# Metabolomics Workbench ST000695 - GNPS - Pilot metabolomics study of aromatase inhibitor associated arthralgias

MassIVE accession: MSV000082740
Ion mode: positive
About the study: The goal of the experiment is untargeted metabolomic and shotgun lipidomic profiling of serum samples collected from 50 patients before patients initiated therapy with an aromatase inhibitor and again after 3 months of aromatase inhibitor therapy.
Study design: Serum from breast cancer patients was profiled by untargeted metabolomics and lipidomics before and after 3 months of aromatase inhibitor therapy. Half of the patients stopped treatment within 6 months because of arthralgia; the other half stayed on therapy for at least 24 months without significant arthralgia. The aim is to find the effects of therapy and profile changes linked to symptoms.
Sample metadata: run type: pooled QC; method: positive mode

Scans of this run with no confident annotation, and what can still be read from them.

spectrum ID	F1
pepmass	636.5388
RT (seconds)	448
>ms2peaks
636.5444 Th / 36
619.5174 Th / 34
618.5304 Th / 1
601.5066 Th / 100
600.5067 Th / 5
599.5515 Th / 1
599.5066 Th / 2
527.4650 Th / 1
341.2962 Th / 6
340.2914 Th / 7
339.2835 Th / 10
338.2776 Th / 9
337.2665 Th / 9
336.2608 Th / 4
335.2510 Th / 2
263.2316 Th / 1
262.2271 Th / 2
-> Mass differences fit NH3 to 619.5174, H2O + NH3 to 601.5066. Formula: undetermined. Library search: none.

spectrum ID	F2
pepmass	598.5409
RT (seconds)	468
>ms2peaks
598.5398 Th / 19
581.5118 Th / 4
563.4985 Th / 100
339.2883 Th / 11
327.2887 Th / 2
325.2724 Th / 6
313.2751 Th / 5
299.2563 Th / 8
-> Composition C36H72NO5+; not identified further.

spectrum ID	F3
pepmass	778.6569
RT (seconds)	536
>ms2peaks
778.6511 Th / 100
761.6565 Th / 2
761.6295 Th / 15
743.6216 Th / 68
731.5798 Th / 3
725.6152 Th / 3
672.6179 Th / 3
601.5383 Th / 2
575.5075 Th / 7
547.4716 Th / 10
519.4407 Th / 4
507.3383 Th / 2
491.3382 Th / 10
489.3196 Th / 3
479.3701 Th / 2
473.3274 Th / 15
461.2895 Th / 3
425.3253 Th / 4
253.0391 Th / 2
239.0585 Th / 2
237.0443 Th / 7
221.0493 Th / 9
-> Mass differences fit NH3 to 761.6295, H2O + NH3 to 743.6216. Formula: undetermined. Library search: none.

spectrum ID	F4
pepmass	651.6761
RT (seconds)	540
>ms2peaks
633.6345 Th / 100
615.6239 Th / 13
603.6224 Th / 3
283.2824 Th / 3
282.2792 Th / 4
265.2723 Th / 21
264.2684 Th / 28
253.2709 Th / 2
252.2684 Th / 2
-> Tentative composition C42H87N2O2+. Another ion of the same compound would help confirm this. Much of the strong signal is not assigned to this ion.

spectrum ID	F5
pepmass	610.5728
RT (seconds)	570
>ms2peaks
610.5726 Th / 90 [C38H76NO4+ (precursor)]
593.5750 Th / 11
575.5944 Th / 12
575.4983 Th / 18
355.0684 Th / 6
337.3098 Th / 100 [C22H41O2+]
313.2780 Th / 4
309.3084 Th / 2
309.2773 Th / 78 [C20H37O2+]
137.1298 Th / 5
111.0826 Th / 1
97.1074 Th / 2
95.0861 Th / 2
-> Tentative composition C38H76NO4+.

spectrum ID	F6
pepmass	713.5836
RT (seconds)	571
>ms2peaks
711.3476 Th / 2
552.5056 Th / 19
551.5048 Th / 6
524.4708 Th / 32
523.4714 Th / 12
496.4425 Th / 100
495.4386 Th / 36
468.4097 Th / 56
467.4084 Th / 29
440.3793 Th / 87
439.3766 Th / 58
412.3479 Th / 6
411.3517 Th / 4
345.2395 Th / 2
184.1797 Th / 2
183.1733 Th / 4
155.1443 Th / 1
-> Composition C47H78NaO3+; not identified further. Another ion of the same compound would help confirm this. Much of the strong signal is not assigned to this ion.

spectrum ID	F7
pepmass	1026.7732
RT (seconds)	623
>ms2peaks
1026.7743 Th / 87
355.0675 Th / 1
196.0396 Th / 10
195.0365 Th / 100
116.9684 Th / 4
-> Tentative composition C63H105NNaO8+. Another ion of the same compound would help confirm this.

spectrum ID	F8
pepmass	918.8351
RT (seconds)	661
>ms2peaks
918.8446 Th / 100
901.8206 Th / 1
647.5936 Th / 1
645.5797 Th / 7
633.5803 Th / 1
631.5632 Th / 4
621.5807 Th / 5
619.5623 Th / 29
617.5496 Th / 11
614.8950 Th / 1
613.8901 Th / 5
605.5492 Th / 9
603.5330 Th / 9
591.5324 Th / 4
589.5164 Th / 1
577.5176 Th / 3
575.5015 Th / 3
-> Tentative composition C58H110NO6+.

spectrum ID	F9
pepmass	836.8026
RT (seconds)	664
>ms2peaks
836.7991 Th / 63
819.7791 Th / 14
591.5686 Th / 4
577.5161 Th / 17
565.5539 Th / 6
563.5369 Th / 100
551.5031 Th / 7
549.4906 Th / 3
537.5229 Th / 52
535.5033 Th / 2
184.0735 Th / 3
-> Mass differences fit NH3 to 819.7791. Formula: undetermined. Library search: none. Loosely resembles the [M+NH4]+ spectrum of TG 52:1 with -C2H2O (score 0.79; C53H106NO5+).

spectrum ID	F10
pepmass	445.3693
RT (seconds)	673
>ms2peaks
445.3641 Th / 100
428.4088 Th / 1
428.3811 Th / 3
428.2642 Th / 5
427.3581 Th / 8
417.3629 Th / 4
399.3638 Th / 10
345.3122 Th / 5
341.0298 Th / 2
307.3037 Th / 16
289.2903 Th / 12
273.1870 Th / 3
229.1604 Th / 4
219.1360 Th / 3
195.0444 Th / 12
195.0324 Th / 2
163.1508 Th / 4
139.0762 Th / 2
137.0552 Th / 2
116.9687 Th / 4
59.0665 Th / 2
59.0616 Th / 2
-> Mass differences fit H2O to 427.3581, CH2O2 to 399.3638. Low-mass fragments fit 59.0616 C2H7N2+. Formula: undetermined. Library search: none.

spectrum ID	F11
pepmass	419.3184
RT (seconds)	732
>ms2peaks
419.3139 Th / 100 [C26H43O4+ (precursor)]
402.3406 Th / 11
384.3198 Th / 5
384.3007 Th / 3
363.1651 Th / 3
359.0257 Th / 4
358.9519 Th / 3
337.1064 Th / 5
332.9926 Th / 7
314.9850 Th / 31
293.1751 Th / 11 [C17H25O4+ loss of C9H18]
275.1631 Th / 15 [C17H23O3+ loss of C9H20O]
237.0800 Th / 5
217.0183 Th / 4
195.0352 Th / 19
167.0353 Th / 3 [C8H7O4+]
149.0234 Th / 65 [C8H5O3+]
127.1482 Th / 13 [C9H19+]
85.1022 Th / 7 [C6H13+]
71.0871 Th / 12
59.0631 Th / 3
57.0720 Th / 5
-> Likely Diisononyl phthalate, CC(C)CCCCCCOC(=O)c1ccccc1C(=O)OCCCCCCC(C)C or a close isomer (C26H42O4, [M+H]+). Likely class: Benzene and substituted derivatives.
Structure candidates for C26H42O4 [M+H]+, most likely first: Diisononyl phthalate, CC(C)CCCCCCOC(=O)c1ccccc1C(=O)OCCCCCCC(C)C 32%; Bis(3,5,5-trimethylhexyl) phthalate, CC(CCOC(=O)c1ccccc1C(=O)OCCC(C)CC(C)(C)C)CC(C)(C)C 9%; Dinonyl phthalate, CCCCCCCCCOC(=O)c1ccccc1C(=O)OCCCCCCCCC 3%; other 56%

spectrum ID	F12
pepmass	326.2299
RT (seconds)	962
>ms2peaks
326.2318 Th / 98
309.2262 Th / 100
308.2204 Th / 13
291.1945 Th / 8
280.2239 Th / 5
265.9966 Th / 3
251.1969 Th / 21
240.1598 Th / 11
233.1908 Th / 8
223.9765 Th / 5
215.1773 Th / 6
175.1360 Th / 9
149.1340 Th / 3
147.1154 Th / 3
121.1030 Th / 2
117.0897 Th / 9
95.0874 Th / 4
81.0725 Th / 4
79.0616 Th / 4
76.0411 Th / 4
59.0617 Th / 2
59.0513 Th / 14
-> Tentative composition C18H32NO4+. The call may need more than this one scan.
